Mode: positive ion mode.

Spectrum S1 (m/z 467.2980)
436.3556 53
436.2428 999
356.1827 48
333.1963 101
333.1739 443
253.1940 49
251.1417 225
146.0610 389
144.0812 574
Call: Composition C24H44NaO7+; not identified further. Another ion of the same compound would help confirm this. Some main peaks are unassigned, so the spectrum may be mixed. Retention 11.3 min.

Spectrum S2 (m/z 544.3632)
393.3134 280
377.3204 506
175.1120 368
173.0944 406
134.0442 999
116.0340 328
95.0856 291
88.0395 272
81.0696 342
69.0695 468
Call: C32H50NO6+; most likely C32H49NO6 as [M+H]+. No structure assigned. (p = 0.87). Retention 11.4 min.
Peaks:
- 393.3134: C28H41O+
- 377.3204: C28H41+
- 175.1120: C12H15O+
- 134.0442: C4H8NO4+
- 116.0340: C4H6NO3+
- 95.0856: C7H11+
- 88.0395: C3H6NO2+
- 81.0696: C6H9+
- 69.0695: C5H9+

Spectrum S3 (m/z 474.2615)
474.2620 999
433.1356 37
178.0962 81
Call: C28H37NNaO4+; most likely C28H37NO4 as [M+Na]+. No structure assigned. Another ion of the same compound would help confirm this. (p = 0.87). Retention 11.4 min.

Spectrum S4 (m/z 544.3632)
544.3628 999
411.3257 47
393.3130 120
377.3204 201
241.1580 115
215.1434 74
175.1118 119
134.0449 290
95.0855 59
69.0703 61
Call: Best ion formula, uncertain: C32H50NO6+. (p = 0.62). Retention 11.4 min.
Peaks:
- 544.3628: C32H50NO6+ (precursor)
- 411.3257: C28H43O2+
- 393.3130: C28H41O+
- 377.3204: C28H41+
- 241.1580: C17H21O+
- 215.1434: C15H19O+
- 175.1118: C12H15O+
- 134.0449: C4H8NO4+
- 95.0855: C7H11+
- 69.0703: C5H9+

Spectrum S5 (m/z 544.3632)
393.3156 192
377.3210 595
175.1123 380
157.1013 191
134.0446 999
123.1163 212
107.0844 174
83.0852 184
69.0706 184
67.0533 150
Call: Best ion formula, uncertain: C32H50NO6+. (p = 0.59). Retention 11.4 min.
Peaks:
- 393.3156: C28H41O+
- 377.3210: C28H41+
- 175.1123: C12H15O+
- 157.1013: C12H13+
- 134.0446: C4H8NO4+
- 123.1163: C9H15+
- 107.0844: C8H11+
- 83.0852: C6H11+
- 69.0706: C5H9+
- 67.0533: C5H7+

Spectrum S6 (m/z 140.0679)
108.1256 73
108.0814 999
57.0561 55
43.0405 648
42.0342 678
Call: Best ion formula, uncertain: C5H11NNaO2+. This scan alone may not settle the call. Retention 11.4 min.

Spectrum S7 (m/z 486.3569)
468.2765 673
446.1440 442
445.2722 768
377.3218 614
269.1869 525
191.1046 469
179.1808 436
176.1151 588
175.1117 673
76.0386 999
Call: Best ion formula, uncertain: C30H48NO4+. Some main peaks are unassigned, so the spectrum may be mixed. Retention 11.4 min.

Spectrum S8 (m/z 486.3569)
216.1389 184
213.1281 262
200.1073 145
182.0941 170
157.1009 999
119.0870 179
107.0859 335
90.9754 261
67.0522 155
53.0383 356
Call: Best ion formula, uncertain: C30H48NO4+. (p = 0.65). Retention 11.4 min.
Peaks:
- 216.1389: C14H18NO+
- 213.1281: C15H17O+
- 200.1073: C13H14NO+
- 182.0941: C10H14O3+•
- 157.1009: C12H13+
- 107.0859: C8H11+
- 53.0383: C4H5+
Candidates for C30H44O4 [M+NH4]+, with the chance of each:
- 0.29 C=C1C(=CC=C2CCCC3(C)C2CCC3C(C)CC2OC(=O)C(=C)C2CCC)CC(O)CC1O
- 0.08 C=C1C(=CC=C2CCCC3(C)C2CCC3C(C)CC2OC(=O)C(=C)C2(C)C)CC(O)C(C)C1O
- 0.07 C=C1C(=CC=C2CCCC3(C)C2CCC3C(C)CC2OC(=O)C(=C)C2CC)CC(O)C(C)C1O
- 0.06 C=C1C(=CC=C2CCCC3(C)C2CCC3C(C)CC2OC(=O)C(=C)C2C(C)C)CC(O)CC1O
- 0.50 none of these

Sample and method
Species: Aspergillus section Flavi
Acquired on: Agilent Quadrupole Time-of-Flight LC/MS
Study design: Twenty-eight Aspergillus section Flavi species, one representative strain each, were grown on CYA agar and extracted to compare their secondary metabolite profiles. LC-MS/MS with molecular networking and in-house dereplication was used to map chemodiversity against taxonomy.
This injection: extract: isopropanol:ethyl acetate (1:3) with 1% formic acid; material: agar culture plugs; time: 7 days; medium: Czapek yeast agar (CYA)
Study: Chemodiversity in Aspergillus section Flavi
